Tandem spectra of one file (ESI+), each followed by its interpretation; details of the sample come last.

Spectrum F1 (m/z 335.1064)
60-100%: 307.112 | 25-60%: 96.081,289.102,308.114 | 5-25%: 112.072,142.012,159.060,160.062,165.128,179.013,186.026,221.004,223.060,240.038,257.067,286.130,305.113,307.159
Precursor loses CO to 307.112, CH2O2 to 289.102. Low-mass fragments fit 96.081 C6H10N+. RT = 68 s

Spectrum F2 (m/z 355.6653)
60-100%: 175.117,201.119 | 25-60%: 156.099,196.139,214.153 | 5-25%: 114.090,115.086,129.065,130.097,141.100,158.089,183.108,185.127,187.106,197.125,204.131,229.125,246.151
Low-mass fragments fit 115.086 C5H11N2O+. RT = 142 s

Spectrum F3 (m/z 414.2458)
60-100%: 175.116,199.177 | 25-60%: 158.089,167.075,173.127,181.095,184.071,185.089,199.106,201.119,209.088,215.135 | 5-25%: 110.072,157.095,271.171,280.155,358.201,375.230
No annotation. RT = 152 s

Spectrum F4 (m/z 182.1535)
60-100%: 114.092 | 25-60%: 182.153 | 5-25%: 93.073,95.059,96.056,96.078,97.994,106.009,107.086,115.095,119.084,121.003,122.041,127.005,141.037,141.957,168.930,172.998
Likely formula C11H19NO ([M+H]+, ion C11H20NO+). Some main peaks are unassigned, so the spectrum may be mixed. RT = 202 s

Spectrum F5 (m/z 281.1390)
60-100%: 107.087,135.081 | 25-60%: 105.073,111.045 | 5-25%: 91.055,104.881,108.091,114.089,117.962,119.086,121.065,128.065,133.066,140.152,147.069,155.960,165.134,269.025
Likely formula C15H20O5 ([M+H]+, ion C15H21O5+). Some main peaks are unassigned, so the spectrum may be mixed. RT = 295 s

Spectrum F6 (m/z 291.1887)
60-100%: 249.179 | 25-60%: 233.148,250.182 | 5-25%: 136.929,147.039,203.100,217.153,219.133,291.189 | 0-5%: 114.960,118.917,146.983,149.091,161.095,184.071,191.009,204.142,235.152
Precursor loses C2H2O to 249.179. Ranked ion formulas (unconfirmed): C13H27N2O5+, score 0.12. RT = 344 s

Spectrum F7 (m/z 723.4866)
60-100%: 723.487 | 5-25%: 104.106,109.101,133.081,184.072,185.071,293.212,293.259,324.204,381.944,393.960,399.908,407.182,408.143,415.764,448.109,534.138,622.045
Low-mass fragments fit 109.101 C8H13+, 104.106 C5H14NO+. RT = 377 s

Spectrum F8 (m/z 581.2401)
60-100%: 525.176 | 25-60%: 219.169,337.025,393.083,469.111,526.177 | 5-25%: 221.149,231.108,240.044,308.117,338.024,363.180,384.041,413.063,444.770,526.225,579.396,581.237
Precursor loses C4H8 to 525.176. RT = 495 s

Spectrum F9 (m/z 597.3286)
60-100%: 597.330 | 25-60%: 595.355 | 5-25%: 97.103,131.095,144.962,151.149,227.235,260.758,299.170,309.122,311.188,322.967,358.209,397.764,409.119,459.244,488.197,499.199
Low-mass fragments fit 151.149 C11H19+. RT = 614 s

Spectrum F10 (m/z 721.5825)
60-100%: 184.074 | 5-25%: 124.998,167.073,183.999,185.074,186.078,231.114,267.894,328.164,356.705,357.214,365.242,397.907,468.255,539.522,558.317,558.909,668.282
Tentatively the lipid PC O-31:1 (C39H78NO7P, [M+NH4]+). RT = 614 s.
Peaks: 124.998 C4HN2O3+; 183.999 C3H7NO6P+; 184.074 C5H15NO4P+; 357.214 C14H34N2O6P+; 539.522 C38H67O+ loss of CH15N2O6P

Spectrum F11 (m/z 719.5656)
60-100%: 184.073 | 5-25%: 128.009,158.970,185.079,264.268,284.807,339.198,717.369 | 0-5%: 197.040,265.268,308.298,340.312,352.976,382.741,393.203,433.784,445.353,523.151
Tentatively the lipid SM 34:1;O3 (C39H79N2O7P, [M+H]+). RT = 627 s.
Peaks: 158.970 CH4O7P+; 184.073 C5H15NO4P+; 264.268 C18H34N+

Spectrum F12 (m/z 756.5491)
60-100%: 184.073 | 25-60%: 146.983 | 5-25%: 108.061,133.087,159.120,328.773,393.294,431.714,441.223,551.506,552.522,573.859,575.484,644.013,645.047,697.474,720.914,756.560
Tentatively the lipid PC 34:3 (C42H78NO8P, [M+H]+). RT = 984 s.
Peaks: 146.983 C4H4O4P+; 184.073 C5H15NO4P+; 756.560 C42H79NO8P+ precursor

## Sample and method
Sample origin: Homo sapiens
Instrument: maXis
Material: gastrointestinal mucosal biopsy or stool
Method: organic extract, maXis
Title: Human dataset
MassIVE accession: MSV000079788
